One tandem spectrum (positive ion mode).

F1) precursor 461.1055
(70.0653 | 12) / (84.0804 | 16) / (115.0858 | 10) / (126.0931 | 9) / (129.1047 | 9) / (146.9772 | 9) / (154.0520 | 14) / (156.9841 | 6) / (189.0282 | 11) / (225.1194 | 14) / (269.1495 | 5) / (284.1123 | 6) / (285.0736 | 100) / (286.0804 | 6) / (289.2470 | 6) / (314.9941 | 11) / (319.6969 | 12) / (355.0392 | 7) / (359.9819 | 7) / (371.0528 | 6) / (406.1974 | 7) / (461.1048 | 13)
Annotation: Precursor loses C6H8O6 to 285.0736. By mass alone: 115.0858 C5H11N2O+, 84.0804 C5H10N+, 70.0653 C4H8N+.

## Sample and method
Organism: Homo sapiens
Acquired on: 6545 Q-TOF LC/MS
Study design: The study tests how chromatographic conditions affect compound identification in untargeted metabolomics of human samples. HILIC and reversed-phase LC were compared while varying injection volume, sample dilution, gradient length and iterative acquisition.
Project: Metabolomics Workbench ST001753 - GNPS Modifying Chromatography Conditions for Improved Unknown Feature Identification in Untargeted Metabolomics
